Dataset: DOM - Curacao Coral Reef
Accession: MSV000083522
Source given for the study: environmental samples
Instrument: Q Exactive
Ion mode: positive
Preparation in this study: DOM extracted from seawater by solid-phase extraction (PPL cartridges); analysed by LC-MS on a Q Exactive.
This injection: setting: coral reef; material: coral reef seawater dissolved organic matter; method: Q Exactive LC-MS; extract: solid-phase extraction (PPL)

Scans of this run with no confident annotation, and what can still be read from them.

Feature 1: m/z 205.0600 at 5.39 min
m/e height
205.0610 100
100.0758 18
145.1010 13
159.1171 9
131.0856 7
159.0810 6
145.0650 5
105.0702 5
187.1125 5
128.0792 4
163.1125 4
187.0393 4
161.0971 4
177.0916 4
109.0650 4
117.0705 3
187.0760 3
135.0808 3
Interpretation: The ion is C6H15NaO4P+. This ion alone may not settle the call.

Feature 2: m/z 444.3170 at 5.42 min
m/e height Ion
89.0598 100 C4H9O2+
103.0754 43 C5H11O2+
133.0859 41 C6H13O3+
147.1016 40 C7H15O3+
101.0598 12 C5H9O2+
191.1277 12 C9H19O4+
409.1459 11
117.0546 9 C5H9O3+
427.2896 8 C20H43O9+ loss of NH3
87.0441 8 C4H7O2+
391.1342 8
161.1172 8 C8H17O3+
205.1432 8 C10H21O4+
349.1290 8
331.1183 7
363.1445 6
303.1232 6
131.0702 5 C6H11O3+
Interpretation: Ion C20H46NO9+, likely [M+NH4]+ of C20H42O9; structure open. Class: Organooxygen compounds. (p = 0.89)

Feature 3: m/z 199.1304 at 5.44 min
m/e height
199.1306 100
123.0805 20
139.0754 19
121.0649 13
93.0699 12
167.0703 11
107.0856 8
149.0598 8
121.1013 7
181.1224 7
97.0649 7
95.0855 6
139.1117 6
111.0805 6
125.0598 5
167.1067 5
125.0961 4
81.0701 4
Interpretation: Ion formula probably C9H20NaO3+. This ion alone may not settle the call.

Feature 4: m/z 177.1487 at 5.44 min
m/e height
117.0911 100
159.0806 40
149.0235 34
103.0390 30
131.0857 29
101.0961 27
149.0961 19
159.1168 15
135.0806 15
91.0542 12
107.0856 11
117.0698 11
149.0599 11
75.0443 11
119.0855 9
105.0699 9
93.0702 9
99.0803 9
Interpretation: Ion C9H21O3+, likely [M+H]+ of C9H20O3; structure open.

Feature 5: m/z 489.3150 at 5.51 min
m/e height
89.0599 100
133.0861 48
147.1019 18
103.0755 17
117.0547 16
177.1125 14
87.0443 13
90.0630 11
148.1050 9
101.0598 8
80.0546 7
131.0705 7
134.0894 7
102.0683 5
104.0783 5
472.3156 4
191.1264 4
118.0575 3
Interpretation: By mass alone: 147.1019 C7H15O3+, 133.0861 C6H13O3+, 131.0705 C6H11O3+, 117.0547 C5H9O3+, 103.0755 C5H11O2+, 101.0598 C5H9O2+, 89.0599 C4H9O2+, 87.0443 C4H7O2+.

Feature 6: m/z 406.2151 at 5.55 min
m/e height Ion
406.2150 100 C23H33ClNO3+ (precursor)
216.1749 27 C15H22N+ loss of C8H11ClO3
388.2055 16
152.0708 7 C8H10NO2+
91.0542 6 C7H7+
114.0914 5 C6H12NO+
308.1777 4 C18H27ClNO+ loss of C5H6O2
127.0309 4 C7H8Cl+
142.0863 4 C7H12NO2+
126.0551 3 C6H8NO2+
119.0856 3 C9H11+
234.1498 2 C14H20NO2+ loss of C9H13ClO
93.0700 2 C7H9+
81.0700 2 C6H9+
216.1394 2
376.2046 2 C22H31ClNO2+ loss of CH2O
79.0544 2 C6H7+
244.1693 2 C16H22NO+ loss of C7H11ClO2
Interpretation: [M+H]+ of C23H32ClNO3; a weak lead is halichlorine, CC1C=CC(O)C=C(Cl)CCOC(=O)C2=CCC3CCCC4(CCCC14)N3C2 or something close to it. (p = 0.51).
Chance of each structure for C23H32ClNO3 [M+H]+: halichlorine, CC1C=CC(O)C=C(Cl)CCOC(=O)C2=CCC3CCCC4(CCCC14)N3C2 (0.27); something else (0.73)

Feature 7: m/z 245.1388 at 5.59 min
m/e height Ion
83.0857 100 C6H11+ loss of C6H10O5
111.0805 69 C7H11O+ loss of C5H10O4
175.0967 47 C8H15O4+ loss of C4H6O
157.0861 44 C8H13O3+ loss of C4H8O2
245.1382 42 C12H21O5+ (precursor)
189.1123 39 C9H17O4+ loss of C3H4O
139.0755 33 C8H11O2+ loss of C4H10O3
93.0700 11 C7H9+ loss of C5H12O5
143.1069 9 C8H15O2+ loss of C4H6O3
95.0856 9 C7H11+ loss of C5H10O5
121.0650 8 C8H9O+ loss of C4H12O4
79.0545 7 C6H7+ loss of C6H14O5
129.0910 7 C7H13O2+ loss of C5H8O3
171.1019 6 C9H15O3+ loss of C3H6O2
170.1179 6
125.0961 5 C8H13O+ loss of C4H8O4
97.0648 5 C6H9O+ loss of C6H12O4
107.0857 5 C8H11+ loss of C4H10O5
Interpretation: Ion C12H21O5+, likely [M+H]+ of C12H20O5; structure open. (p = 0.85)

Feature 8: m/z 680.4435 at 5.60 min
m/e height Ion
89.0598 100 C4H9O2+
133.0860 72 C6H13O3+
177.1122 21 C8H17O4+
99.0805 20 C6H11O+
87.0442 15 C4H7O2+
663.4164 10 C30H63O15+ loss of NH3
131.0703 5 C6H11O3+
143.1068 4 C8H15O2+
81.0701 4 C6H9+
283.1754 4
113.0961 4
239.1490 4
221.1387 3
Interpretation: Ion C30H66NO15+, likely [M+NH4]+ of C30H62O15; structure open. (p = 0.85).
Chance of each structure for C30H62O15 [M+NH4]+: CCOCCOCCOCCOCCOCCOCCOCCOCCOCCOCCOCCOCCOCCOCCO (0.43); OCCOCCOCCOCCOCCOCCOCCCCOCCOCCOCCOCCOCCOCCOCCO (0.17); something else (0.40)

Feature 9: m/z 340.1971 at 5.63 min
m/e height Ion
163.1330 100 C8H19O3+ loss of C6H11NO5
85.0286 54 C4H5O2+
87.0442 40 C4H7O2+
89.0598 39 C4H9O2+
107.0704 38 C4H11O3+
101.0598 26 C5H9O2+
117.0547 21 C5H9O3+
111.0441 15 C6H7O2+
101.0962 13 C6H13O+
323.1484 9
305.1382 7
83.0493 7 C5H7O+
99.0441 6 C5H7O2+
129.0547 5 C6H9O3+
161.0810 5 C7H13O4+ loss of C7H17NO4
143.0703 5 C7H11O3+ loss of C7H19NO5
277.1433 4
308.1139 4
Interpretation: Ion C14H30NO8+, likely [M+NH4]+ of C14H26O8; structure open. This scan alone may not settle the call. (p = 0.88).
Chance of each structure for C14H26O8 [M+NH4]+: COC(=O)COCCOCCOCCOCCOCC(C)=O (in silico) (0.11); COC(=O)CCOCCOCCOCCOCCC(=O)OC (0.03); O=CCCOCCOCCOCCOCCOCCC(=O)O (0.03); something else (0.83)

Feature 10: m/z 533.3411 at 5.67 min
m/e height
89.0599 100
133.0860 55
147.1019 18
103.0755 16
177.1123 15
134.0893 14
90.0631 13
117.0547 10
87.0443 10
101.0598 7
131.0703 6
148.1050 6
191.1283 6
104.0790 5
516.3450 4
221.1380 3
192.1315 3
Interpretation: By mass alone: 147.1019 C7H15O3+, 133.0860 C6H13O3+, 131.0703 C6H11O3+, 117.0547 C5H9O3+, 103.0755 C5H11O2+, 101.0598 C5H9O2+, 89.0599 C4H9O2+, 87.0443 C4H7O2+.

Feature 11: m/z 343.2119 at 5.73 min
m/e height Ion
205.1224 100
251.1279 86
233.1174 66
203.1431 54
249.1485 48 C15H21O3+ loss of C3H10O3
267.1594 46 C15H23O4+ loss of C3H8O2
165.0911 40 C10H13O2+ loss of C8H18O4
187.1117 32 C13H15O+ loss of C5H16O5
221.1536 27 C14H21O2+ loss of C4H10O4
107.0855 26 C8H11+
325.2027 23
99.0805 22 C6H11O+
307.1905 21 C18H27O4+ loss of 2 H2O
135.0803 19 C9H11O+
193.0859 18
83.0857 17 C6H11+
175.1482 17 C13H19+ loss of C5H12O6
147.0803 17 C10H11O+ loss of C8H20O5
Interpretation: Ion formula probably C18H31O6+. (p = 0.81)

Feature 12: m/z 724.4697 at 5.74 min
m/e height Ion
89.0598 100 C4H9O2+
133.0860 76 C6H13O3+
99.0805 20 C6H11O+
177.1123 19 C8H17O4+
87.0442 19 C4H7O2+
143.1069 7 C8H15O2+
707.4407 7 C32H67O16+ loss of NH3
131.0704 7 C6H11O3+
81.0702 5 C6H9+
187.1324 5 C10H19O3+
175.0965 4
113.0958 4
221.1379 3
283.1754 3
Interpretation: Ion formula probably C32H70NO16+. (p = 0.59).
Chance of each structure for C32H66O16 [M+NH4]+: OCCOCCOCCOCCOCCOCCOCCOCCCCOCCOCCOCCOCCOCCOCCOCCO (in silico) (0.11); CCOCCOCCOCCOCCOCCOCCOCCOCCOCCOCCOCCOCCOCCOCCOCCO (0.04); something else (0.85)

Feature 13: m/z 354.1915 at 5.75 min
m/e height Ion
248.0919 100
280.1182 81 C14H18NO5+ loss of C4H10O
354.1920 80 C18H28NO6+ (precursor)
294.1696 66 C16H24NO4+ loss of C2H4O2
89.0598 58 C4H9O2+
207.1590 56 C10H23O4+ loss of C8H5NO2
220.0970 34 C12H14NO3+ loss of C6H14O3
319.1535 34 C18H23O5+ loss of H2O + NH3
88.0395 33
95.0856 28 C7H11+
133.0860 25 C6H13O3+
322.1290 21
151.0965 21 C6H15O4+
262.1442 20 C15H20NO3+ loss of C3H8O3
337.1653 19 C18H25O6+ loss of NH3
202.1223 19 C13H16NO+ loss of C5H12O5
80.0497 17
113.0598 17 C6H9O2+
Interpretation: The ion is C18H28NO6+. (p = 0.97)

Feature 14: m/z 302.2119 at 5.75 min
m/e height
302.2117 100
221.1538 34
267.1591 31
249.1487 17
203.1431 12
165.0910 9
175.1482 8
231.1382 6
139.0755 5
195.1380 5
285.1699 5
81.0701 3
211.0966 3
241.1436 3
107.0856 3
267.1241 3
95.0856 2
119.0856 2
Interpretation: By mass alone: 165.0910 C10H13O2+, 139.0755 C8H11O2+, 119.0856 C9H11+, 107.0856 C8H11+, 95.0856 C7H11+, 81.0701 C6H9+.

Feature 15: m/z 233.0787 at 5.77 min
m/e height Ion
233.0789 100 C11H14NaO4+ (precursor)
111.0441 32 C6H7O2+ loss of C5H7NaO2
119.0856 29 C9H11+ loss of C2H3NaO4
137.0962 29 C9H13O+ loss of C2HNaO3
143.0704 25 C7H11O3+ loss of C4H3NaO
115.0755 25 C6H11O2+ loss of C5H3NaO2
161.0811 22 C7H13O4+ loss of C4HNa
165.0911 17 C10H13O2+ loss of CHNaO2
151.0755 16 C9H11O2+ loss of C2H3NaO2
95.0857 16 C7H11+ loss of C4H3NaO4
117.0910 14
129.0546 13 C6H9O3+ loss of C5H5NaO
173.0960 12
145.1012 10
187.1118 8
173.0597 8 C11H9O2+ loss of H5NaO2
159.1173 8
123.0805 8 C8H11O+ loss of C3H3NaO3
Interpretation: Ion C11H14NaO4+, likely [M+Na]+ of C11H14O4; structure open. This scan alone may not settle the call. (p = 0.73)

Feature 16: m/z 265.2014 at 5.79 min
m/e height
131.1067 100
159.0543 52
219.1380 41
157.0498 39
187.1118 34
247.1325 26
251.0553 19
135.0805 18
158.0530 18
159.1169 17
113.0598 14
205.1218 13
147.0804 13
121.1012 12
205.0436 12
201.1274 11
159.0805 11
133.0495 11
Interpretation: By mass alone: 131.1067 C7H15O2+.

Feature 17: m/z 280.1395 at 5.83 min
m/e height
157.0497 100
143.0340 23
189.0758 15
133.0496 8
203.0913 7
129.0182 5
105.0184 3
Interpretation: Ion C11H22NO7+, likely [M+NH4]+ of C11H18O7; structure open. Some main peaks are unassigned, so the spectrum may be mixed.

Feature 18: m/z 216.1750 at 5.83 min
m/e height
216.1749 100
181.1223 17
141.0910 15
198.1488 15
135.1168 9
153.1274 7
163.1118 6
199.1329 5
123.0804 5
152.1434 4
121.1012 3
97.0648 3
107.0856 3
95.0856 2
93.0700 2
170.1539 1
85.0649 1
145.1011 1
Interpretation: Ion formula probably C15H22N+. This ion alone may not settle the call.

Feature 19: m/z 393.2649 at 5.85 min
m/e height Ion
89.0598 100
133.0859 60
99.0805 17 C6H11O+
87.0442 13 C4H7O2+
177.1123 12
81.0701 10 C6H9+
375.1388 7
143.1066 6 C8H15O2+
329.1750 5
329.1389 5
269.1177 5
315.1245 5
375.1885 5
255.1383 5
283.1722 5
357.1706 5
195.1209 4
283.1331 4
Interpretation: Ion formula probably C23H37O5+. (p = 0.70)

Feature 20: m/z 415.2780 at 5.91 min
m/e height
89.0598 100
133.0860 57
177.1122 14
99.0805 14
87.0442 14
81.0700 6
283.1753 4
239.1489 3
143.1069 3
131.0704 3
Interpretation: By mass alone: 133.0860 C6H13O3+, 99.0805 C6H11O+, 89.0598 C4H9O2+, 87.0442 C4H7O2+, 81.0700 C6H9+.

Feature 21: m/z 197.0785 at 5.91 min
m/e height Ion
197.0788 100 C8H14NaO4+ (precursor)
123.0805 55 C8H11O+ loss of H3NaO3
165.0911 36
137.0598 32 C8H9O2+ loss of H5NaO2
179.1068 31
137.0961 27
151.1118 25
147.0805 22
119.0856 20
109.1013 19
95.0856 19 C7H11+ loss of CH3NaO4
109.0648 18 C7H9O+ loss of CH5NaO3
133.1012 16
81.0701 16 C6H9+ loss of C2H5NaO4
93.0700 14 C7H9+ loss of CH5NaO4
105.0700 13 C8H9+ loss of H5NaO4
107.0856 11
95.0492 11 C6H7O+ loss of C2H7NaO3
Interpretation: Ion formula probably C8H14NaO4+. This scan alone may not settle the call. (p = 0.86)

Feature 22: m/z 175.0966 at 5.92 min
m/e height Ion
111.0441 100 C6H7O2+ loss of C2H8O2
115.0754 99 C6H11O2+ (*CCCCC(=O)OC)
129.0546 40 C6H9O3+ loss of C2H6O
143.0703 31 C7H11O3+ loss of CH4O
161.0809 19 C7H13O4+ loss of CH2
83.0493 19 C5H7O+ loss of C3H8O3
97.0648 13 C6H9O+ loss of C2H6O3
Interpretation: [M+H]+ of C8H14O4, probably Dimethyl adipate, COC(=O)CCCCC(=O)OC. (p = 0.75).
Chance of each structure for C8H14O4 [M+H]+: Dimethyl adipate, COC(=O)CCCCC(=O)OC (0.75); something else (0.25)

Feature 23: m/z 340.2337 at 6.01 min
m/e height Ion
191.1642 100 C10H23O3+ loss of C5H11NO4
115.1118 48 C7H15O+
85.0286 25 C4H5O2+
163.1330 19 C8H19O3+ loss of C7H15NO4
323.1486 12
173.1536 11 C10H21O2+ loss of C5H13NO5
305.1383 11
131.0703 10 C6H11O3+
117.0910 9 C6H13O2+
89.0598 8 C4H9O2+
107.0703 7 C4H11O3+
111.0441 7 C6H7O2+
101.0597 7 C5H9O2+
277.1435 7
259.1328 5
117.0545 5 C5H9O3+
305.1742 4
140.1433 4 C9H18N+
Interpretation: Ion formula probably C15H34NO7+. This ion alone may not settle the call. (p = 0.65)

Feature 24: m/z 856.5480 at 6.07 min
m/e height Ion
89.0598 100 C4H9O2+
133.0860 72 C6H13O3+
177.1123 20 C8H17O4+
87.0442 17 C4H7O2+
99.0806 12 C6H11O+
131.0705 6 C6H11O3+
113.0963 5 C7H13O+
81.0701 5 C6H9+
143.1066 4
221.1382 3
175.0964 3
Interpretation: Ion formula probably C38H82NO19+. Class: Organooxygen compounds. (p = 0.66).
Chance of each structure for C38H78O19 [M+NH4]+: CCC(CO)(COCCOCCOCCOCCOCCOCCOCCOCCO)COCCOCCOCCOCCOCCOCCOCCOCCO (in silico) (0.08); OCCOCCOCCOCCOCCOCCOCCOCCOCCCCOCCOCCOCCOCCOCCOCCOCCOCCOCCO (0.04); something else (0.88)

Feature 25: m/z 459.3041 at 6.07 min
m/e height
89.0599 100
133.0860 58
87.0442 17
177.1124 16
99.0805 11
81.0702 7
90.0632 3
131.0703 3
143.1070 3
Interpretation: By mass alone: 133.0860 C6H13O3+, 99.0805 C6H11O+, 89.0599 C4H9O2+, 87.0442 C4H7O2+, 81.0702 C6H9+.
